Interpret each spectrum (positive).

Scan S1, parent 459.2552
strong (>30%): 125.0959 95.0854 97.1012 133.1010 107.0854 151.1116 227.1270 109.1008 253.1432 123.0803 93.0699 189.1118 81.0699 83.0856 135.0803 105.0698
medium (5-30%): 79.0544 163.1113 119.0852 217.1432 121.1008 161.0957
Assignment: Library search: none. Formula candidates: C27H39O4S+ (score 0.71, explains 100%). If C27H39O4S+: fragments: 253.1432 C14H21O4+, 227.1270 C12H19O4+, 217.1432 C11H21O4+, 189.1118 C9H17O4+, 163.1113 C11H15O+, 161.0957 C11H13O+, 151.1116 C10H15O+, 133.1010 C10H13+, 119.0852 C9H11+, 109.1008 C8H13+, 107.0854 C8H11+, 105.0698 C8H9+, 97.1012 C7H13+, 95.0854 C7H11+, 93.0699 C7H9+, 83.0856 C6H11+, 81.0699 C6H9+, 79.0544 C6H7+. Retention time: 4.6 min.

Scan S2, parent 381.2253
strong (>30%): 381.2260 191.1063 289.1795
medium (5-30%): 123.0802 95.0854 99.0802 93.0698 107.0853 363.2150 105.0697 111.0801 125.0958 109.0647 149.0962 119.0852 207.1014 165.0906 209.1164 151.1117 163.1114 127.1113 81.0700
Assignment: Ion formula probably C21H33O6+. This scan alone may not settle the call. Confidence 0.86. Retention time: 4.5 min.
Fragment ions: m/z 381.2260 C21H33O6+ precursor | m/z 363.2150 C21H31O5+ (loss of H2O) | m/z 289.1795 C18H25O3+ (loss of C3H8O3) | m/z 209.1164 C12H17O3+ | m/z 207.1014 C12H15O3+ | m/z 191.1063 C12H15O2+ | m/z 165.0906 C10H13O2+ | m/z 163.1114 C11H15O+ | m/z 151.1117 C10H15O+ | m/z 149.0962 C10H13O+ | m/z 127.1113 C8H15O+ | m/z 119.0852 C9H11+ | m/z 111.0801 C7H11O+ | m/z 109.0647 C7H9O+ | m/z 107.0853 C8H11+ | m/z 105.0697 C8H9+ | m/z 99.0802 C6H11O+ | m/z 95.0854 C7H11+ | m/z 93.0698 C7H9+ | m/z 81.0700 C6H9+

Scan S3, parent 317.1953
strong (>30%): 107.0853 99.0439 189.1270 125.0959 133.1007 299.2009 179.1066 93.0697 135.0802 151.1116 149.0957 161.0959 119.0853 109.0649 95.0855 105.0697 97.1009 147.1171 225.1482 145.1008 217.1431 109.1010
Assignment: Ion formula probably C16H29O6+. Confidence 0.75. Retention time: 4.8 min.
Fragment ions: m/z 225.1482 C13H21O3+ (loss of C3H8O3) | m/z 217.1431 C11H21O4+ | m/z 189.1270 C13H17O+ | m/z 161.0959 C11H13O+ | m/z 151.1116 C10H15O+ | m/z 149.0957 C10H13O+ | m/z 147.1171 C11H15+ | m/z 145.1008 C11H13+ | m/z 133.1007 C10H13+ | m/z 119.0853 C9H11+ | m/z 109.1010 C8H13+ | m/z 109.0649 C7H9O+ | m/z 107.0853 C8H11+ | m/z 105.0697 C8H9+ | m/z 99.0439 C5H7O2+ | m/z 97.1009 C7H13+ | m/z 95.0855 C7H11+ | m/z 93.0697 C7H9+

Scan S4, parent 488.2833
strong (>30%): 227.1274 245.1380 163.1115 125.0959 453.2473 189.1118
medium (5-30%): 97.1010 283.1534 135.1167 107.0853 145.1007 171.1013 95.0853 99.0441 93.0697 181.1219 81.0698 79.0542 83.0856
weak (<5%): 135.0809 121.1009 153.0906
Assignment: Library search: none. Formula candidates: C24H42NO9+ (score 0.28, explains 97%). Mass differences fit H2O + NH3 to 453.2473. By mass alone: 171.1013 C9H15O3+, 163.1115 C11H15O+, 145.1007 C11H13+, 135.1167 C10H15+, 107.0853 C8H11+, 99.0441 C5H7O2+, 97.1010 C7H13+, 95.0853 C7H11+, 93.0697 C7H9+, 83.0856 C6H11+, 81.0698 C6H9+, 79.0542 C6H7+. Retention time: 4.7 min.

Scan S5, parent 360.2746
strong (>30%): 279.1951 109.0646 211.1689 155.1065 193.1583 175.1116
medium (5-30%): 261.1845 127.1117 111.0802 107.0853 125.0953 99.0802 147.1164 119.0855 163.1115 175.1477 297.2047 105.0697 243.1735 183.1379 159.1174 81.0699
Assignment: Ion formula probably C19H38NO5+. This spectrum alone may not be enough to confirm it. Confidence 0.52. Retention time: 4.8 min.
Fragment ions: m/z 297.2047 C17H29O4+ (loss of C2H9NO) | m/z 279.1951 C17H27O3+ (loss of C2H11NO2) | m/z 261.1845 C17H25O2+ (loss of C2H13NO3) | m/z 243.1735 C17H23O+ | m/z 211.1689 C13H23O2+ | m/z 193.1583 C13H21O+ | m/z 183.1379 C11H19O2+ | m/z 175.1477 C13H19+ | m/z 175.1116 C12H15O+ | m/z 163.1115 C11H15O+ | m/z 159.1174 C12H15+ | m/z 155.1065 C9H15O2+ | m/z 147.1164 C11H15+ | m/z 127.1117 C8H15O+ | m/z 119.0855 C9H11+ | m/z 111.0802 C7H11O+ | m/z 109.0646 C7H9O+ | m/z 107.0853 C8H11+ | m/z 105.0697 C8H9+ | m/z 99.0802 C6H11O+ | m/z 81.0699 C6H9+

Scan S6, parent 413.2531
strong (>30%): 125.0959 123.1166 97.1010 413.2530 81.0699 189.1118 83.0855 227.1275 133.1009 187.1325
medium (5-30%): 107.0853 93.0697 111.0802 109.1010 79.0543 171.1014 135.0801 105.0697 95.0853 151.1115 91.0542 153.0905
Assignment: Ion formula probably C22H37O7+. Confidence 0.64. Retention time: 4.7 min.
Fragment ions: m/z 413.2530 C22H37O7+ precursor | m/z 227.1275 C12H19O4+ | m/z 189.1118 C9H17O4+ | m/z 187.1325 C10H19O3+ | m/z 171.1014 C9H15O3+ | m/z 153.0905 C9H13O2+ | m/z 151.1115 C10H15O+ | m/z 133.1009 C10H13+ | m/z 123.1166 C9H15+ | m/z 111.0802 C7H11O+ | m/z 109.1010 C8H13+ | m/z 107.0853 C8H11+ | m/z 105.0697 C8H9+ | m/z 97.1010 C7H13+ | m/z 95.0853 C7H11+ | m/z 93.0697 C7H9+ | m/z 91.0542 C7H7+ | m/z 83.0855 C6H11+ | m/z 81.0699 C6H9+ | m/z 79.0543 C6H7+

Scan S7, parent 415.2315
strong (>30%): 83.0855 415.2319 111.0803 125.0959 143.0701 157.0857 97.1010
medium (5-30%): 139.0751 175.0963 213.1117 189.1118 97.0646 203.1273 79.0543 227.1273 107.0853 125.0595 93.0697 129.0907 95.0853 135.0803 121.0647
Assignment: Ion formula probably C21H35O8+. Confidence 0.58. Retention time: 4.7 min.
Fragment ions: m/z 415.2319 C21H35O8+ precursor | m/z 227.1273 C12H19O4+ | m/z 213.1117 C11H17O4+ | m/z 203.1273 C10H19O4+ | m/z 189.1118 C9H17O4+ | m/z 175.0963 C8H15O4+ | m/z 157.0857 C8H13O3+ | m/z 143.0701 C7H11O3+ | m/z 139.0751 C8H11O2+ | m/z 129.0907 C7H13O2+ | m/z 125.0595 C7H9O2+ | m/z 121.0647 C8H9O+ | m/z 111.0803 C7H11O+ | m/z 107.0853 C8H11+ | m/z 97.1010 C7H13+ | m/z 97.0646 C6H9O+ | m/z 95.0853 C7H11+ | m/z 93.0697 C7H9+ | m/z 83.0855 C6H11+ | m/z 79.0543 C6H7+

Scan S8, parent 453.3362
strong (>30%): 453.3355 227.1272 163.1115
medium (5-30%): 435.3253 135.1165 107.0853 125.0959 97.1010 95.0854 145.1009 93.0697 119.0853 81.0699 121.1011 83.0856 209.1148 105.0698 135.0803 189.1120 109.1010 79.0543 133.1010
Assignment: Ion formula probably C30H45O3+. Confidence 0.81. Retention time: 4.7 min.
Fragment ions: m/z 453.3355 C30H45O3+ precursor | m/z 435.3253 C30H43O2+ (loss of H2O) | m/z 163.1115 C11H15O+ | m/z 145.1009 C11H13+ | m/z 135.1165 C10H15+ | m/z 133.1010 C10H13+ | m/z 119.0853 C9H11+ | m/z 109.1010 C8H13+ | m/z 107.0853 C8H11+ | m/z 105.0698 C8H9+ | m/z 97.1010 C7H13+ | m/z 95.0854 C7H11+ | m/z 93.0697 C7H9+ | m/z 83.0856 C6H11+ | m/z 81.0699 C6H9+ | m/z 79.0543 C6H7+

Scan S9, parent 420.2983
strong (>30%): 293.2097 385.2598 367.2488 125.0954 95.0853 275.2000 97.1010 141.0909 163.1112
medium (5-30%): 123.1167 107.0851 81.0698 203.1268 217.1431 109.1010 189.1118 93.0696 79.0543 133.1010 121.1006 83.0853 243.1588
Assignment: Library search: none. Formula: undetermined. By mass alone: 163.1112 C11H15O+, 141.0909 C8H13O2+, 133.1010 C10H13+, 123.1167 C9H15+, 109.1010 C8H13+, 107.0851 C8H11+, 97.1010 C7H13+, 95.0853 C7H11+, 93.0696 C7H9+, 83.0853 C6H11+, 81.0698 C6H9+, 79.0543 C6H7+. Retention time: 4.6 min.

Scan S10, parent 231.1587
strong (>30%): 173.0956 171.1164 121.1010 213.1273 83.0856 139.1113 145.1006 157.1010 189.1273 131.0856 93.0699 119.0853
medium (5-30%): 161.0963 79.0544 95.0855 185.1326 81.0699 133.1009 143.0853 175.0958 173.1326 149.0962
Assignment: C12H23O4+; most likely C12H22O4 as [M+H]+. No structure assigned. Confidence 0.93. Retention time: 4.7 min.
Fragment ions: m/z 175.0958 C8H15O4+ (loss of C4H8) | m/z 161.0963 C11H13O+ (loss of CH10O3) | m/z 149.0962 C10H13O+ (loss of C2H10O3) | m/z 145.1006 C11H13+ (loss of CH10O4) | m/z 143.0853 C11H11+ (loss of CH12O4) | m/z 139.1113 C9H15O+ (loss of C3H8O3) | m/z 133.1009 C10H13+ (loss of C2H10O4) | m/z 131.0856 C10H11+ | m/z 119.0853 C9H11+ | m/z 95.0855 C7H11+ | m/z 93.0699 C7H9+ | m/z 83.0856 C6H11+ | m/z 81.0699 C6H9+ | m/z 79.0544 C6H7+

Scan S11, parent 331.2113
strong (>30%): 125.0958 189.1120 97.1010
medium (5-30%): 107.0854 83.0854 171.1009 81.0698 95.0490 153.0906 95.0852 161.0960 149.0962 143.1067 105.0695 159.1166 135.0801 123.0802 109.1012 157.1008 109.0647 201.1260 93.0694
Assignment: C17H31O6+; most likely C17H30O6 as [M+H]+. No structure assigned. Confidence 0.87. Retention time: 4.7 min.
Fragment ions: m/z 189.1120 C9H17O4+ | m/z 171.1009 C9H15O3+ | m/z 161.0960 C11H13O+ | m/z 159.1166 C12H15+ | m/z 157.1008 C12H13+ | m/z 153.0906 C9H13O2+ | m/z 149.0962 C10H13O+ | m/z 143.1067 C8H15O2+ | m/z 109.1012 C8H13+ | m/z 109.0647 C7H9O+ | m/z 107.0854 C8H11+ | m/z 105.0695 C8H9+ | m/z 97.1010 C7H13+ | m/z 95.0852 C7H11+ | m/z 95.0490 C6H7O+ | m/z 93.0694 C7H9+ | m/z 83.0854 C6H11+ | m/z 81.0698 C6H9+

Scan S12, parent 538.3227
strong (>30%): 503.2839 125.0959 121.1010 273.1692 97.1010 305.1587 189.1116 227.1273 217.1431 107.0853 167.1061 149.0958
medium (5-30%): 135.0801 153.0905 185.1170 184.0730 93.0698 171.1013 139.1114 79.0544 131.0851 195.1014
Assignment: C25H48NO11+; most likely C25H44O11 as [M+NH4]+. No structure assigned. Confidence 0.82. Retention time: 4.7 min.
Fragment ions: m/z 503.2839 C25H43O10+ (loss of H2O + NH3) | m/z 305.1587 C14H25O7+ | m/z 273.1692 C14H25O5+ | m/z 227.1273 C12H19O4+ | m/z 217.1431 C11H21O4+ | m/z 195.1014 C11H15O3+ | m/z 189.1116 C9H17O4+ | m/z 185.1170 C10H17O3+ | m/z 184.0730 C9H12O4+• | m/z 171.1013 C9H15O3+ | m/z 167.1061 C10H15O2+ | m/z 153.0905 C9H13O2+ | m/z 149.0958 C10H13O+ | m/z 139.1114 C9H15O+ | m/z 131.0851 C10H11+ | m/z 107.0853 C8H11+ | m/z 97.1010 C7H13+ | m/z 93.0698 C7H9+ | m/z 79.0544 C6H7+

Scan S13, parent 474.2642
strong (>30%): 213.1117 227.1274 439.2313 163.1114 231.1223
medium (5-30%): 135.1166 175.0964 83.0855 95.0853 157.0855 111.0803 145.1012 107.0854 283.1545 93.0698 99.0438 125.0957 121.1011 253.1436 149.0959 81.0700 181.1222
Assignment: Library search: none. Formula: undetermined. By mass alone: 163.1114 C11H15O+, 157.0855 C8H13O3+, 149.0959 C10H13O+, 145.1012 C11H13+, 135.1166 C10H15+, 111.0803 C7H11O+, 107.0854 C8H11+, 99.0438 C5H7O2+, 95.0853 C7H11+, 93.0698 C7H9+, 83.0855 C6H11+, 81.0700 C6H9+. Retention time: 4.5 min.

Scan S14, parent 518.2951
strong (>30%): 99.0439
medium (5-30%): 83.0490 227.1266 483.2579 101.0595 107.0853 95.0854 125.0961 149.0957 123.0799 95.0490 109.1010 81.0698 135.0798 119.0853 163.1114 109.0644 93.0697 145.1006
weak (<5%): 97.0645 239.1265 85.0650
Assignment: Ion formula probably C25H44NO10+. Another ion of the same compound would help confirm this. Confidence 0.86. Retention time: 4.5 min.
Fragment ions: m/z 483.2579 C25H39O9+ (loss of H2O + NH3) | m/z 239.1265 C13H19O4+ | m/z 227.1266 C12H19O4+ | m/z 163.1114 C11H15O+ | m/z 149.0957 C10H13O+ | m/z 145.1006 C11H13+ | m/z 119.0853 C9H11+ | m/z 109.1010 C8H13+ | m/z 109.0644 C7H9O+ | m/z 107.0853 C8H11+ | m/z 101.0595 C5H9O2+ | m/z 99.0439 C5H7O2+ | m/z 97.0645 C6H9O+ | m/z 95.0854 C7H11+ | m/z 95.0490 C6H7O+ | m/z 93.0697 C7H9+ | m/z 85.0650 C5H9O+ | m/z 83.0490 C5H7O+ | m/z 81.0698 C6H9+

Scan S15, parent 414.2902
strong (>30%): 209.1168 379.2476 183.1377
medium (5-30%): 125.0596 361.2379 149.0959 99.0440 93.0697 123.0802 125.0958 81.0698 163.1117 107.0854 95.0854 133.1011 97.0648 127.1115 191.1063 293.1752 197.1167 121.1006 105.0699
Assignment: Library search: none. Formula: undetermined. By mass alone: 163.1117 C11H15O+, 149.0959 C10H13O+, 133.1011 C10H13+, 127.1115 C8H15O+, 125.0596 C7H9O2+, 107.0854 C8H11+, 105.0699 C8H9+, 99.0440 C5H7O2+, 97.0648 C6H9O+, 95.0854 C7H11+, 93.0697 C7H9+, 81.0698 C6H9+. Retention time: 4.6 min.

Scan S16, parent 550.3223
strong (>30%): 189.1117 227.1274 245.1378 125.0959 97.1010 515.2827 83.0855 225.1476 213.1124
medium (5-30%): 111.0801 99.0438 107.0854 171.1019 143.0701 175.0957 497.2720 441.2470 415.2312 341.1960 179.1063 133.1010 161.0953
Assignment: C26H48NO11+; most likely C26H44O11 as [M+NH4]+. No structure assigned. This scan alone may not settle the call. Confidence 0.90. Retention time: 4.6 min.
Fragment ions: m/z 515.2827 C26H43O10+ (loss of H2O + NH3) | m/z 497.2720 C26H41O9+ (loss of 2 H2O + NH3) | m/z 441.2470 C23H37O8+ | m/z 415.2312 C21H35O8+ | m/z 341.1960 C18H29O6+ | m/z 245.1378 C12H21O5+ | m/z 227.1274 C12H19O4+ | m/z 225.1476 C13H21O3+ | m/z 213.1124 C11H17O4+ | m/z 189.1117 C9H17O4+ | m/z 179.1063 C11H15O2+ | m/z 175.0957 C8H15O4+ | m/z 171.1019 C9H15O3+ | m/z 161.0953 C11H13O+ | m/z 143.0701 C7H11O3+ | m/z 133.1010 C10H13+ | m/z 111.0801 C7H11O+ | m/z 107.0854 C8H11+ | m/z 99.0438 C5H7O2+ | m/z 97.1010 C7H13+ | m/z 83.0855 C6H11+

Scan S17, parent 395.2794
strong (>30%): 125.0959 133.1009 107.0854 151.1115 127.1115 109.1010
medium (5-30%): 123.0803 155.1065 93.0698 189.1271 81.0699 95.0854 149.0958 105.0697 147.1165 191.1427 165.1271 91.0540 99.0438 121.1011 135.0802 377.2694
Assignment: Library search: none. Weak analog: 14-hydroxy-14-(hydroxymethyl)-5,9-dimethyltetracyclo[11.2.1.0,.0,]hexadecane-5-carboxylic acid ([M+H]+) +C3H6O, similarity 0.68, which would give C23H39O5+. Formula candidates: C23H39O5+ (score 0.87, explains 100%); C24H35N4O+ (score 0.12, explains 91%). If C23H39O5+: assigned ions: 377.2694 C23H37O4+, 191.1427 C13H19O+, 189.1271 C13H17O+, 165.1271 C11H17O+, 155.1065 C9H15O2+, 151.1115 C10H15O+, 149.0958 C10H13O+, 147.1165 C11H15+, 133.1009 C10H13+, 127.1115 C8H15O+, 109.1010 C8H13+, 107.0854 C8H11+, 105.0697 C8H9+, 99.0438 C5H7O2+, 95.0854 C7H11+, 93.0698 C7H9+, 91.0540 C7H7+, 81.0699 C6H9+. Mass differences fit H2O to 377.2694. Retention time: 4.6 min.

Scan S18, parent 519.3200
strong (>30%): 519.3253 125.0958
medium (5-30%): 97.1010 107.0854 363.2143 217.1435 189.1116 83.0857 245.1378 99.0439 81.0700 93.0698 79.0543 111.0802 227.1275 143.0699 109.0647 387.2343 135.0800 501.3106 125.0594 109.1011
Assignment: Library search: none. Formula candidates: C24H47N4O6S+ (score 0.49, explains 94%). Mass differences fit H2O to 501.3106. By mass alone: 143.0699 C7H11O3+, 125.0594 C7H9O2+, 111.0802 C7H11O+, 109.1011 C8H13+, 109.0647 C7H9O+, 107.0854 C8H11+, 99.0439 C5H7O2+, 97.1010 C7H13+, 93.0698 C7H9+, 83.0857 C6H11+, 81.0700 C6H9+, 79.0543 C6H7+. Retention time: 4.6 min.

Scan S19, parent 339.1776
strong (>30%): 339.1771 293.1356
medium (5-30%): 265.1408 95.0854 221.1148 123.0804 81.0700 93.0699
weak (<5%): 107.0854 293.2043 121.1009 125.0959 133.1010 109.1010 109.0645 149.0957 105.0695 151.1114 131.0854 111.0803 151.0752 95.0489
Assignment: Ion formula probably C16H28NaO6+. Another ion of the same compound would help confirm this. Confidence 0.72. Retention time: 4.7 min.
Fragment ions: m/z 339.1771 C16H28NaO6+ precursor | m/z 293.1356 C14H22NaO5+ (loss of C2H6O) | m/z 265.1408 C13H22NaO4+ (loss of C3H6O2) | m/z 221.1148 C11H18NaO3+ | m/z 151.1114 C10H15O+ | m/z 151.0752 C9H11O2+ | m/z 149.0957 C10H13O+ | m/z 133.1010 C10H13+ | m/z 131.0854 C10H11+ | m/z 111.0803 C7H11O+ | m/z 109.1010 C8H13+ | m/z 109.0645 C7H9O+ | m/z 107.0854 C8H11+ | m/z 105.0695 C8H9+ | m/z 95.0854 C7H11+ | m/z 95.0489 C6H7O+ | m/z 93.0699 C7H9+ | m/z 81.0700 C6H9+

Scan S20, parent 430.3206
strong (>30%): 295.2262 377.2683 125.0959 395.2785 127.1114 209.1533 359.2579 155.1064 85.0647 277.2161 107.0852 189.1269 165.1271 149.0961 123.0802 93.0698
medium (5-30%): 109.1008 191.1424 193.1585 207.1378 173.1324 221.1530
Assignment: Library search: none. Formula: undetermined. By mass alone: 173.1324 C13H17+, 165.1271 C11H17O+, 155.1064 C9H15O2+, 149.0961 C10H13O+, 127.1114 C8H15O+, 109.1008 C8H13+, 107.0852 C8H11+, 93.0698 C7H9+, 85.0647 C5H9O+. Retention time: 4.6 min.

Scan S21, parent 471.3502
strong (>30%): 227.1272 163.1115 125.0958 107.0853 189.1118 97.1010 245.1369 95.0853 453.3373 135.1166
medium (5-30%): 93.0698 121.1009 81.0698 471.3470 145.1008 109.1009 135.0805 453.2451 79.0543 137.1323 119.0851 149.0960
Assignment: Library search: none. Formula candidates: C27H51O4S+ (score 0.33, explains 91%). By mass alone: 163.1115 C11H15O+, 149.0960 C10H13O+, 145.1008 C11H13+, 137.1323 C10H17+, 135.1166 C10H15+, 119.0851 C9H11+, 109.1009 C8H13+, 107.0853 C8H11+, 97.1010 C7H13+, 95.0853 C7H11+, 93.0698 C7H9+, 81.0698 C6H9+, 79.0543 C6H7+. Retention time: 4.7 min.

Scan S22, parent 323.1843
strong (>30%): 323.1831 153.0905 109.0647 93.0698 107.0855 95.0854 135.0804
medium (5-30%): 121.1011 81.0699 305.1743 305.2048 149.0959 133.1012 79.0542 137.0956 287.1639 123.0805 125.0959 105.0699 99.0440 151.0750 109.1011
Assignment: Ion formula C18H27O5+; adduct and structure open. This scan alone may not settle the call. Confidence 0.95. Retention time: 4.6 min.
Fragment ions: m/z 323.1831 C18H27O5+ precursor | m/z 305.1743 C18H25O4+ (loss of H2O) | m/z 287.1639 C18H23O3+ (loss of 2 H2O) | m/z 153.0905 C9H13O2+ | m/z 151.0750 C9H11O2+ | m/z 149.0959 C10H13O+ | m/z 137.0956 C9H13O+ | m/z 133.1012 C10H13+ | m/z 109.1011 C8H13+ | m/z 109.0647 C7H9O+ | m/z 107.0855 C8H11+ | m/z 105.0699 C8H9+ | m/z 99.0440 C5H7O2+ | m/z 95.0854 C7H11+ | m/z 93.0698 C7H9+ | m/z 81.0699 C6H9+ | m/z 79.0542 C6H7+

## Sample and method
Species named by the depositors: Homo sapiens
Instrument: Q Exactive
This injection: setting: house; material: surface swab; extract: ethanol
Title: Homechem LCMS data
Tags: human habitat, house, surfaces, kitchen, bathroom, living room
